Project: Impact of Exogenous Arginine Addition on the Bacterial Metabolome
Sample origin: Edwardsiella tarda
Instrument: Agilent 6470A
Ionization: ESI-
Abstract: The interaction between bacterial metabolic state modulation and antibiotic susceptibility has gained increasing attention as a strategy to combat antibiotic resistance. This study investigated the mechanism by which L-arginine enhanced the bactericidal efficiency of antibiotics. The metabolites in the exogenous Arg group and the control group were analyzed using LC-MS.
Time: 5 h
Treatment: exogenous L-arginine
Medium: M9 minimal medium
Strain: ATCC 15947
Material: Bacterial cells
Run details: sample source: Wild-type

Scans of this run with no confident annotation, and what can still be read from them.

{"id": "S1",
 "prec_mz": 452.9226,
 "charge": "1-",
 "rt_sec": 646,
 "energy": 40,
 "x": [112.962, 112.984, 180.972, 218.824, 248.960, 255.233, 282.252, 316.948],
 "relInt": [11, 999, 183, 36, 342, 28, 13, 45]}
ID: Reads as inorganic or metal-containing ion. Confidence 0.80.

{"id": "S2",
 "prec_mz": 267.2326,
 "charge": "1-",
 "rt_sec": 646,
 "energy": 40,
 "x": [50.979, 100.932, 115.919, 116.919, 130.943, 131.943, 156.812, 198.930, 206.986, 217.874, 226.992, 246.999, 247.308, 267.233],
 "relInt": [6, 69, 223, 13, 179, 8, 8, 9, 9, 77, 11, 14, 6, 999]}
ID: Ion formula C17H31O2-; adduct and structure open. May be an in-source fragment.

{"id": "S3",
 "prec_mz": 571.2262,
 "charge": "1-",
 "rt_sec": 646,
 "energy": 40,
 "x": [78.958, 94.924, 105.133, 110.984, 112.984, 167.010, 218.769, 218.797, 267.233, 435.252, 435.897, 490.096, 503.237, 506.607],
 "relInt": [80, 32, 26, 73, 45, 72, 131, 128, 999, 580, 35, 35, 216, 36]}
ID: Tentative formulas, best first: C27H40O11P- (62% of fragment height). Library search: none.

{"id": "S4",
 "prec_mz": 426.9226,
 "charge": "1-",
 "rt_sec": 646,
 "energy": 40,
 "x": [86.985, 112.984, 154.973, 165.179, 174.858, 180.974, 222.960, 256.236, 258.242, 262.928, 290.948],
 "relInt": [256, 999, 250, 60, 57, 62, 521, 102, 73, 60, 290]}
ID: Reads as inorganic or metal-containing ion. Confidence 0.80.

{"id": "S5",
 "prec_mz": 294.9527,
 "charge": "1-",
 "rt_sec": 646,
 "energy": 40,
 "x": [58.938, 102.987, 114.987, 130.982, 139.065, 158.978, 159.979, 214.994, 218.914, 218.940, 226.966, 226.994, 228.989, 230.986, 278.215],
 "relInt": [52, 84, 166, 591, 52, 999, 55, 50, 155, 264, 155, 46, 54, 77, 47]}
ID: Reads as inorganic or metal-containing ion. Confidence 0.80.

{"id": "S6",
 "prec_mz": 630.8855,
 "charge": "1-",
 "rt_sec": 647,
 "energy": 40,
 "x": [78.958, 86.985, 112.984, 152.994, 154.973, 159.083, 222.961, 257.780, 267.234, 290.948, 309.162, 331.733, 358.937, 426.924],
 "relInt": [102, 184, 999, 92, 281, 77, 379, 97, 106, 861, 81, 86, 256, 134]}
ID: Reads as inorganic or metal-containing ion. Confidence 0.80.

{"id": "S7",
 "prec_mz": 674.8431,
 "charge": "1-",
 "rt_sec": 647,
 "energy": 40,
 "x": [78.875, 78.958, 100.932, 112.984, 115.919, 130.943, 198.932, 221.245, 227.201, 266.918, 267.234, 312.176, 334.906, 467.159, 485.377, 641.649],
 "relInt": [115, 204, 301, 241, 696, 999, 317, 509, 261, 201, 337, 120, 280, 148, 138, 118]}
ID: Reads as inorganic or metal-containing ion. Confidence 0.80.

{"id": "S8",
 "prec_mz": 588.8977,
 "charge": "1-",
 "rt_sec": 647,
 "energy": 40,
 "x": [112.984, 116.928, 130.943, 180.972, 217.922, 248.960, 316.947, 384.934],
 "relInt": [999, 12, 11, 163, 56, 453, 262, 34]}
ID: Reads as inorganic or metal-containing ion. Confidence 0.80.
